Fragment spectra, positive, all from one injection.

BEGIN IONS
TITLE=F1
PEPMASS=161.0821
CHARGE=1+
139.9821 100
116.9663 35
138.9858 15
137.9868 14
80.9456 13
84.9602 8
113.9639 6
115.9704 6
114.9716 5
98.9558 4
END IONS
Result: Likely inorganic or metal-containing ion. RT 30 s.

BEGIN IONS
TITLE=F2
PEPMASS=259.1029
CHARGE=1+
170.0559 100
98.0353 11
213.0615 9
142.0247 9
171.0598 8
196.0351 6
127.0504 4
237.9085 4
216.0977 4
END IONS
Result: Tentative formulas, best first: C9H15N4O5+ 0.42. Fragments with one fitting formula: 170.0559 C6H8N3O3+. RT 32 s.

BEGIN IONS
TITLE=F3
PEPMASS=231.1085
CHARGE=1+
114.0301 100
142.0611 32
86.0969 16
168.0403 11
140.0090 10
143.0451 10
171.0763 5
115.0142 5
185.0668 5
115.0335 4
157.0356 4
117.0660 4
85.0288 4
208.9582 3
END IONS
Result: Tentative formulas, best first: C8H15N4O4+ 0.33. Fragments with one fitting formula: 143.0451 C5H7N2O3+, 142.0611 C5H8N3O2+. RT 35 s.

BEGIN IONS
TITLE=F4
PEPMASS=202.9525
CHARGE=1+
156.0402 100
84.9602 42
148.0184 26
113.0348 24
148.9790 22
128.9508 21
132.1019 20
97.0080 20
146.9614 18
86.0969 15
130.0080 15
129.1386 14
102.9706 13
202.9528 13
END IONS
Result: Not annotated. RT 31 s.

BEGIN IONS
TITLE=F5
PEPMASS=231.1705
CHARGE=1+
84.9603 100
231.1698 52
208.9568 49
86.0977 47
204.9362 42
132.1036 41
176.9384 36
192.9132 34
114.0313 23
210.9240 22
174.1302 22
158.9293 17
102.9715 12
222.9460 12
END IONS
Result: C11H23N2O3+; most likely C11H22N2O3 as [M+H]+. No structure assigned. Some main peaks are unassigned, so the spectrum may be mixed. RT 66 s.

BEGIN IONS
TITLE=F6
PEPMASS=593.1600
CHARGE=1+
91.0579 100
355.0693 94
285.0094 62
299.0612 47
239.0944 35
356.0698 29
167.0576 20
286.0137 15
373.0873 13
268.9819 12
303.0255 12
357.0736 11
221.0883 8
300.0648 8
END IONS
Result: Likely siloxane background ion. RT 53 s.

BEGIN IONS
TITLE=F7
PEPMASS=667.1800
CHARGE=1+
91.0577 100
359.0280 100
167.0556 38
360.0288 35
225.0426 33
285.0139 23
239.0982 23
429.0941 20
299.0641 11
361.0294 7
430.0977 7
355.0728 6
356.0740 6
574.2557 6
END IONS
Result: Likely siloxane background ion. RT 62 s.

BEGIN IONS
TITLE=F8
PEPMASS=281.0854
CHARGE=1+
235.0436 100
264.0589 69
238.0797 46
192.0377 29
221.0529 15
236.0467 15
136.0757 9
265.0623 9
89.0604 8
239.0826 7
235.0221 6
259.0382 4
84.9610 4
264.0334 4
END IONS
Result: Tentative formulas, best first: C9H14N4NaO5+ 0.55; C13H15FN2O2P+ 0.08. Top candidate: [M+Na]+ of C9H14N4O5. Assuming C9H14N4NaO5+: peaks explained: 264.0589 C9H11N3NaO5+, 238.0797 C8H13N3NaO4+, 235.0436 C7H8N4NaO4+, 221.0529 C8H10N2NaO4+, 192.0377 C6H7N3NaO3+, 136.0757 C8H10NO+. Neutral losses: NH3 to 264.0589, HNCO to 238.0797, C2H6O to 235.0436. RT 38 s.

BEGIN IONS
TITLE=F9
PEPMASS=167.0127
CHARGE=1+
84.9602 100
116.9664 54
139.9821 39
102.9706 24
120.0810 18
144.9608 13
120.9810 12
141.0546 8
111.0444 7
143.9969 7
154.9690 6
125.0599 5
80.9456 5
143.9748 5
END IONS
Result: Likely inorganic or metal-containing ion. RT 37 s.

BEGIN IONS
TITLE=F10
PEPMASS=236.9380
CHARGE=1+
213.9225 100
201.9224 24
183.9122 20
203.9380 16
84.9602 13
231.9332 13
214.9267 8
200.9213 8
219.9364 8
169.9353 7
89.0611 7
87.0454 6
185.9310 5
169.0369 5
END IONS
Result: Likely inorganic or metal-containing ion. RT 43 s.

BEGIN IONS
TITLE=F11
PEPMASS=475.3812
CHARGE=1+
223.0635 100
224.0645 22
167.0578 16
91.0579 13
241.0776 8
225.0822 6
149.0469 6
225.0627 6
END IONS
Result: Likely siloxane background ion. RT 28 s.

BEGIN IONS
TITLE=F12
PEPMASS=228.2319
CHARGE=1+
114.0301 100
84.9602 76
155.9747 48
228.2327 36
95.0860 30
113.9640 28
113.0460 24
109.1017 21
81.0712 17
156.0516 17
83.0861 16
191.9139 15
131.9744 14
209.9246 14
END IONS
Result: Composition C14H30NO+; not identified further. A better scan would help confirm this. Some main peaks are unassigned, so the spectrum may be mixed. RT 30 s.

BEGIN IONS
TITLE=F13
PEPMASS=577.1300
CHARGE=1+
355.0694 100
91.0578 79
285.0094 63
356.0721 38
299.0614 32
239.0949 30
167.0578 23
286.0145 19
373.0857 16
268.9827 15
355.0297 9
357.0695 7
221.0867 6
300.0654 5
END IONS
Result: Likely siloxane background ion. RT 28 s.

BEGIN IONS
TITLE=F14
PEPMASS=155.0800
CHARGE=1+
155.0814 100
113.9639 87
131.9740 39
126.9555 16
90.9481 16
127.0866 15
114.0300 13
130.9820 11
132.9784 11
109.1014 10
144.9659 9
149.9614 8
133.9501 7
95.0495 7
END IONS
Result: Neutral losses: CO to 127.0866. Fragments with one fitting formula: 95.0495 C6H7O+. RT 36 s.

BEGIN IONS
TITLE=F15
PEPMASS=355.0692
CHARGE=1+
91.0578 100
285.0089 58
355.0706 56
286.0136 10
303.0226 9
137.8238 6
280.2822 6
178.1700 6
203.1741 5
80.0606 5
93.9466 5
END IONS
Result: Likely siloxane background ion. RT 28 s.

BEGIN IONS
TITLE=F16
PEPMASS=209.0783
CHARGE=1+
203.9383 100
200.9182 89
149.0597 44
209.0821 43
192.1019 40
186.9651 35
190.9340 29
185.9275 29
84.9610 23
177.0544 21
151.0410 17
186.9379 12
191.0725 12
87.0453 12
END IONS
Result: Ion formula probably C9H14NaO4+. The call may need more than this one scan. Some main peaks are unassigned, so the spectrum may be mixed. RT 54 s.

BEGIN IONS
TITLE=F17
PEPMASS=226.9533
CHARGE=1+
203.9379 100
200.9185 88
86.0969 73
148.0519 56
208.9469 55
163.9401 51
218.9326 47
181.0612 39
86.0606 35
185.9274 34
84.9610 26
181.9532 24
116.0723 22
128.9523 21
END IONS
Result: Likely inorganic or metal-containing ion. A better scan would help confirm this. RT 36 s.

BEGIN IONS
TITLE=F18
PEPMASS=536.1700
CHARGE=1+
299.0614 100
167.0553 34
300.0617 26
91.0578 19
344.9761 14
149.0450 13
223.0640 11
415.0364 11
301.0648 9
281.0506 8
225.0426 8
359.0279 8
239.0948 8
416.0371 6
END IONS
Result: Likely siloxane background ion. RT 39 s.

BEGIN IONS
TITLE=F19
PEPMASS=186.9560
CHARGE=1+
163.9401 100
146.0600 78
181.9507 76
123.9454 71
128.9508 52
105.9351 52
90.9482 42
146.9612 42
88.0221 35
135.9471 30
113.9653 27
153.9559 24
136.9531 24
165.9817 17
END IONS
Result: Likely inorganic or metal-containing ion. RT 55 s.

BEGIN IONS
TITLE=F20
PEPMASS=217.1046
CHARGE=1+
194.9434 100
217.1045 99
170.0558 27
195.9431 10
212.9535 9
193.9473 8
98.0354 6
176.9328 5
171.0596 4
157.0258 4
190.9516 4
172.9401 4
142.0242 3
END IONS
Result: Likely inorganic or metal-containing ion. RT 38 s.

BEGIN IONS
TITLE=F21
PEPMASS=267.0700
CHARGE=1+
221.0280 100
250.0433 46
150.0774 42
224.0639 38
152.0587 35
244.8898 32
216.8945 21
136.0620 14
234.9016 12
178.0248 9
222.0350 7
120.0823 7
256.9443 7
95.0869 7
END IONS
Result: Tentative formulas, best first: C8H12N4NaO5+ 0.37. Neutral losses: NH3 to 250.0433, HNCO to 224.0639, C2H6O to 221.0280. RT 32 s.

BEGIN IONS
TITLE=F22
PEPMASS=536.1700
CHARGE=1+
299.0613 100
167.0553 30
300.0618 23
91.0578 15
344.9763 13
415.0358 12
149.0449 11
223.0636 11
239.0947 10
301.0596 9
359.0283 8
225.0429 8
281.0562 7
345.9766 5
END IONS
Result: Likely siloxane background ion. RT 63 s.

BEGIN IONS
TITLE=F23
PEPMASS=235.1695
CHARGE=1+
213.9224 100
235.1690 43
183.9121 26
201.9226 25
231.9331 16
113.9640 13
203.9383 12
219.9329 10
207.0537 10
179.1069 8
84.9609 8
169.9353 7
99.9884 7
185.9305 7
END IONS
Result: Ion formula probably C15H23O2+. The call may need more than this one scan. Some main peaks are unassigned, so the spectrum may be mixed. RT 50 s.

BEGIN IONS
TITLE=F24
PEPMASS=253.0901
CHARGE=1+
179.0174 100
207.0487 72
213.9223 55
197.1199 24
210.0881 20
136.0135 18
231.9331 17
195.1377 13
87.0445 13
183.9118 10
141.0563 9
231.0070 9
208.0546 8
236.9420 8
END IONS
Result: Neutral losses: C2H6O to 207.0487. Fragments with one fitting formula: 87.0445 C4H7O2+. RT 36 s.

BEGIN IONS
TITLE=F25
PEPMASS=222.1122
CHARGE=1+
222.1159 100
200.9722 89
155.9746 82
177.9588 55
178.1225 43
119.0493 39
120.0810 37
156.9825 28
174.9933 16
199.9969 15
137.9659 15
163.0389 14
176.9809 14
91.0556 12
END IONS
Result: Neutral losses: CO2 to 178.1225, C3H9N to 163.0389. Fragments with one fitting formula: 120.0810 C8H10N+. Commonly read as 120.0810 (phenylalanine immonium), though other structures fit. RT 34 s.

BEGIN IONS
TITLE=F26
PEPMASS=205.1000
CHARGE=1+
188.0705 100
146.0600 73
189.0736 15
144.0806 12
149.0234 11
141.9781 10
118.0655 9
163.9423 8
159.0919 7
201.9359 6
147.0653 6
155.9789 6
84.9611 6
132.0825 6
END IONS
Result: Unassigned. RT 60 s.

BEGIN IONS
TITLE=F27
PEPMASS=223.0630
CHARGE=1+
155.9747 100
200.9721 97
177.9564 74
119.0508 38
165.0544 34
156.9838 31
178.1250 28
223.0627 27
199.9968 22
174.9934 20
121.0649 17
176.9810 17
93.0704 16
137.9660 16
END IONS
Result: Fragments with one fitting formula: 93.0704 C7H9+. RT 47 s.

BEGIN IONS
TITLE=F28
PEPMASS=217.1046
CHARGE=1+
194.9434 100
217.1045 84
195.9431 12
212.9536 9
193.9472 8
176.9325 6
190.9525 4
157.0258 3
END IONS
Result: Likely inorganic or metal-containing ion. RT 67 s.

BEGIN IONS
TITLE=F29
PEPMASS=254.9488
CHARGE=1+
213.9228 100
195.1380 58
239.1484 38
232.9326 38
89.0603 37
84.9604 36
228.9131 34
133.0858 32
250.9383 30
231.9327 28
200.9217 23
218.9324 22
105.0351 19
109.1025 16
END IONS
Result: Likely inorganic or metal-containing ion. RT 50 s.

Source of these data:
Study organism: Homo sapiens
Mass spectrometer: Q Exactive
Preparation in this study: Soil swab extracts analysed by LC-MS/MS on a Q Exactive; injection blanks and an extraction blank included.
Run details: treatment: corpse decomposition; health: post rupture; material: soil beneath corpse left hip; setting: pine forest; time: 6 days since placement
Study: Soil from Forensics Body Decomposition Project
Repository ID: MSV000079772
